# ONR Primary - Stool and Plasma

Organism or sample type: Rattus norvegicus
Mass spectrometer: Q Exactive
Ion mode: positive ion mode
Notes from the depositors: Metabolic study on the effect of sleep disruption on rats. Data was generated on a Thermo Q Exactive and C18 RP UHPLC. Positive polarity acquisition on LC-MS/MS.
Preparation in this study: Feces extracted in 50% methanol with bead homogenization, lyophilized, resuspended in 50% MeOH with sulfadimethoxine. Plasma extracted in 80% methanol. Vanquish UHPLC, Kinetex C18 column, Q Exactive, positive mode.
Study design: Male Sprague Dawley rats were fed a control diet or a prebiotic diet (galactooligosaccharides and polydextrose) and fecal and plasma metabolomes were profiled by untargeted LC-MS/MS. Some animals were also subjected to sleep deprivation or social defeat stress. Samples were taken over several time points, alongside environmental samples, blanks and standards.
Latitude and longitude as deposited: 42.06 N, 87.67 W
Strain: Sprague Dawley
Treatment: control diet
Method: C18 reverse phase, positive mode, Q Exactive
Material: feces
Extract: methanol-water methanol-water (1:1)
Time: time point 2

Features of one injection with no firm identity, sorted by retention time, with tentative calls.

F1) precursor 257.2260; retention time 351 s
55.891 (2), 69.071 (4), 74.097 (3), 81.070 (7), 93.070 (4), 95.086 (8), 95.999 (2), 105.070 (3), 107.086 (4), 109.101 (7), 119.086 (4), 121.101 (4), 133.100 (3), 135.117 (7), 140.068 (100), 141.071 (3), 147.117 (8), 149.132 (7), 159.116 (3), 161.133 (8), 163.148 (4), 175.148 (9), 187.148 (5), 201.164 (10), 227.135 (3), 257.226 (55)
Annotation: Ion formula C19H29+; adduct and structure open. Much of the strong signal is not assigned to this ion.

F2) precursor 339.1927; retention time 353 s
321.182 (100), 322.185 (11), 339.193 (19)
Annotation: Tentative composition C20H28NaO3+. Estimated probability 0.64.
Assigned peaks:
- m/z 321.182 C20H26NaO2+
- m/z 339.193 C20H28NaO3+ (precursor)

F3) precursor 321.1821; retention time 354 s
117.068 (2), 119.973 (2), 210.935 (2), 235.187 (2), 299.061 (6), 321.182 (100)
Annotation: Ion formula C20H26NaO2+; adduct and structure open. This ion alone may not settle the call.

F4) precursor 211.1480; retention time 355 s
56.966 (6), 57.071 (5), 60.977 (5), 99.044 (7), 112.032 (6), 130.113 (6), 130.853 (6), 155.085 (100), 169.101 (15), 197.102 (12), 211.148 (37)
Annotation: Ion formula C16H19+; adduct and structure open. A better scan would help confirm this. Estimated probability 0.96.
Assigned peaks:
- m/z 57.071 C4H9+
- m/z 155.085 C12H11+
- m/z 169.101 C13H13+
- m/z 211.148 C16H19+ (precursor)

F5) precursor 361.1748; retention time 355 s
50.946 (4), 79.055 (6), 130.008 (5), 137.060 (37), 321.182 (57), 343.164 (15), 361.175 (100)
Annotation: Neutral losses: H2O to 343.164. Ranked ion formulas (unconfirmed): C19H25N2O5+ (score 0.61, explains 67%); C15H31NaO6P+ (score 0.24, explains 83%). If right, neutral C19H24N2O5, [M+H]+. Assuming C19H25N2O5+: main product ions: 137.060 C8H9O2+, 79.055 C6H7+.

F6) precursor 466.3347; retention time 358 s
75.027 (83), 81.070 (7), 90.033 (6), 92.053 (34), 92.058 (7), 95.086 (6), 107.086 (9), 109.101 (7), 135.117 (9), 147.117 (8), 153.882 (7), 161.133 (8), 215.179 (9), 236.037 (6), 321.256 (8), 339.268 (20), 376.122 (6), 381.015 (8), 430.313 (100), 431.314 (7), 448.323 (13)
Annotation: Tentatively CSCCNC(=O)CCC(C)C1CCC2C3CCC4CC(O)CCC4(C)C3CC(O)C12C or a related isomer (C27H47NO3S, [M+H]+). Class: Steroids and steroid derivatives. Estimated probability 0.52.
Candidates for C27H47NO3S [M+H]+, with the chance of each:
- CSCCNC(=O)CCC(C)C1CCC2C3CCC4CC(O)CCC4(C)C3CC(O)C12C 0.25
- CSCCNC(=O)CCC(C)C1CCC2C3C(O)CC4CC(O)CCC4(C)C3CCC12C 0.19
- other 0.56
Assigned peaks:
- m/z 75.027 C3H7S+
- m/z 81.070 C6H9+
- m/z 92.053 C3H10NS+
- m/z 95.086 C7H11+
- m/z 107.086 C8H11+
- m/z 109.101 C8H13+
- m/z 135.117 C10H15+
- m/z 147.117 C11H15+
- m/z 161.133 C12H17+
- m/z 215.179 C16H23+
- m/z 339.268 C24H35O+
- m/z 430.313 C27H44NOS+

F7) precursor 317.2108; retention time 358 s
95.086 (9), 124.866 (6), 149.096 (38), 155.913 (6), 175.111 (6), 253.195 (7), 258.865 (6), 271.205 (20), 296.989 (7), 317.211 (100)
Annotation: Ion C20H29O3+, likely [M+H]+ of C20H28O3; structure open. Estimated probability 0.81.
Candidates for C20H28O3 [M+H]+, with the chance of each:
- 12-Hydroxydehydroabietic Acid, CC(C)c1cc2c(cc1O)C1(C)CCCC(C)(C(=O)O)C1CC2 0.42
- 4beta-Carboxy-19-nortotarol, CC(C)c1c(O)ccc2c1CCC1C(C)(C(=O)O)CCCC21C 0.09
- CC(C)c1ccc2c(c1O)CCC1C(C)(C(=O)O)CCCC21C 0.06
- other 0.43
Assigned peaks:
- m/z 95.086 C7H11+
- m/z 149.096 C10H13O+
- m/z 253.195 C19H25+
- m/z 317.211 C20H29O3+ (precursor)

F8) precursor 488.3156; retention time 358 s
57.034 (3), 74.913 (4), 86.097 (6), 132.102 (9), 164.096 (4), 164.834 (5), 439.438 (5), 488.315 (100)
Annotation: Tentatively CSCCNC(=O)CCC(C)C1CCC2C3CCC4CC(O)CCC4(C)C3CC(O)C12C or a related isomer (C27H47NO3S, [M+Na]+). This ion alone may not settle the call. Estimated probability 0.52.
Assigned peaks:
- m/z 57.034 C3H5O+
- m/z 86.097 C5H12N+
- m/z 132.102 C6H14NO2+
- m/z 488.315 C27H47NNaO3S+ (precursor)

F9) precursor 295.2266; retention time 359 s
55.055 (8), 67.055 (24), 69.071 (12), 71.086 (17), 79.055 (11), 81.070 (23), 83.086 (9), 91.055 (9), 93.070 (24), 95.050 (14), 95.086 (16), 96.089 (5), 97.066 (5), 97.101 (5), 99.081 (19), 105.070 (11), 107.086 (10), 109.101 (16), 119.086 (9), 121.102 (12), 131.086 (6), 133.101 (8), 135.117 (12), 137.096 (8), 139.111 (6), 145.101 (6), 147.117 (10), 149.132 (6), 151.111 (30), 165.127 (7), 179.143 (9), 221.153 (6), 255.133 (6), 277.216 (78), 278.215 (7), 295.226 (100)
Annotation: Ion C18H31O3+, likely [M+H]+ of C18H30O3; structure open. Estimated probability 0.95.
Assigned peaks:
- m/z 55.055 C4H7+
- m/z 67.055 C5H7+
- m/z 69.071 C5H9+
- m/z 71.086 C5H11+
- m/z 79.055 C6H7+
- m/z 81.070 C6H9+
- m/z 83.086 C6H11+
- m/z 91.055 C7H7+
- m/z 93.070 C7H9+
- m/z 95.050 C6H7O+
- m/z 95.086 C7H11+
- m/z 97.066 C6H9O+
- m/z 97.101 C7H13+
- m/z 99.081 C6H11O+
- m/z 105.070 C8H9+
- m/z 107.086 C8H11+
- m/z 109.101 C8H13+
- m/z 119.086 C9H11+
- m/z 121.102 C9H13+
- m/z 131.086 C10H11+
- m/z 133.101 C10H13+
- m/z 135.117 C10H15+
- m/z 137.096 C9H13O+
- m/z 139.111 C9H15O+
- m/z 145.101 C11H13+
- m/z 147.117 C11H15+
- m/z 149.132 C11H17+
- m/z 151.111 C10H15O+
- m/z 165.127 C11H17O+
- m/z 179.143 C12H19O+
- m/z 277.216 C18H29O2+
- m/z 295.226 C18H31O3+ (precursor)

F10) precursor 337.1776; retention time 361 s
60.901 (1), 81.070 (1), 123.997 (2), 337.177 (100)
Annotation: Tentative composition C20H26NaO3+. A better scan would help confirm this.

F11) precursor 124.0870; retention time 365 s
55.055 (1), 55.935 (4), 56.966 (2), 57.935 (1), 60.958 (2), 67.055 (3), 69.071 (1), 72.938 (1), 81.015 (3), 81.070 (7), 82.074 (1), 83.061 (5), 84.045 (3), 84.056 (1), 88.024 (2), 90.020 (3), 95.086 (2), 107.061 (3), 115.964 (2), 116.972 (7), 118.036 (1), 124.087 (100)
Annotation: Tentative composition C6H10N3+.

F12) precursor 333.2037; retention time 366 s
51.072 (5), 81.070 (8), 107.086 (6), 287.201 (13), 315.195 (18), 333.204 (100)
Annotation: Tentative composition C18H30NaO4+. This spectrum alone may not be enough to confirm it.

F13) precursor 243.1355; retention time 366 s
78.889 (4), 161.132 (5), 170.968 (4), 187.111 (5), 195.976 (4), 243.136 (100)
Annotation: Tentative composition C14H20NaO2+.

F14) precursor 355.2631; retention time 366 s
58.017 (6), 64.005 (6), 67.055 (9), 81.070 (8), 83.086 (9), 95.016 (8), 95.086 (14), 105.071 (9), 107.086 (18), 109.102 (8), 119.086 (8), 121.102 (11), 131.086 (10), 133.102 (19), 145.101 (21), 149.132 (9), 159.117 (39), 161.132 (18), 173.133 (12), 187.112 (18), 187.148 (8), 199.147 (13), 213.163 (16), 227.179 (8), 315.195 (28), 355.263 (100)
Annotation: Ion C24H35O2+, likely [M+H-2H2O]+ of C24H38O4; structure open. Estimated probability 0.86.
Assigned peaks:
- m/z 67.055 C5H7+
- m/z 81.070 C6H9+
- m/z 83.086 C6H11+
- m/z 95.086 C7H11+
- m/z 105.071 C8H9+
- m/z 107.086 C8H11+
- m/z 109.102 C8H13+
- m/z 119.086 C9H11+
- m/z 121.102 C9H13+
- m/z 131.086 C10H11+
- m/z 133.102 C10H13+
- m/z 145.101 C11H13+
- m/z 149.132 C11H17+
- m/z 159.117 C12H15+
- m/z 161.132 C12H17+
- m/z 173.133 C13H17+
- m/z 187.112 C13H15O+
- m/z 187.148 C14H19+
- m/z 199.147 C15H19+
- m/z 213.163 C16H21+
- m/z 227.179 C17H23+
- m/z 355.263 C24H35O2+ (precursor)

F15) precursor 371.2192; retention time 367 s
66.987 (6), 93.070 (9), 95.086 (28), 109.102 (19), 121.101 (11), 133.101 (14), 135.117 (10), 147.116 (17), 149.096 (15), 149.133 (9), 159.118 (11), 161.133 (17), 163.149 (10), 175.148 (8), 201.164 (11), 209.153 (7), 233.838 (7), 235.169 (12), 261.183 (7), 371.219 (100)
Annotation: Ion C21H32NaO4+, likely [M+Na]+ of C21H32O4; structure open. Estimated probability 0.80.
Candidates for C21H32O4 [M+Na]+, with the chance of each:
- Alfadolone, CC12CC(=O)C3C(CCC4CC(O)CCC43C)C1CCC2C(=O)CO 0.44
- 17alpha,21-Dihydroxypregnenolone, CC12CCC(O)CC1=CCC1C2CCC2(C)C1CCC2(O)C(=O)CO 0.04
- other 0.52
Assigned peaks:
- m/z 93.070 C7H9+
- m/z 95.086 C7H11+
- m/z 109.102 C8H13+
- m/z 121.101 C9H13+
- m/z 133.101 C10H13+
- m/z 135.117 C10H15+
- m/z 147.116 C11H15+
- m/z 149.096 C10H13O+
- m/z 149.133 C11H17+
- m/z 159.118 C12H15+
- m/z 161.133 C12H17+
- m/z 163.149 C12H19+
- m/z 175.148 C13H19+
- m/z 201.164 C15H21+
- m/z 209.153 C13H21O2+
- m/z 235.169 C15H23O2+
- m/z 261.183 C15H26NaO2+
- m/z 371.219 C21H32NaO4+ (precursor)

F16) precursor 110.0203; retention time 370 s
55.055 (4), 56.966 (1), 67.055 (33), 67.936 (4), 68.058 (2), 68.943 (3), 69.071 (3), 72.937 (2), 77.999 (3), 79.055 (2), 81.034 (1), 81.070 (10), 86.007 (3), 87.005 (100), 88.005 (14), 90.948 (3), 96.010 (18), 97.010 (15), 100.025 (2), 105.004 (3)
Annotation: Not annotated.
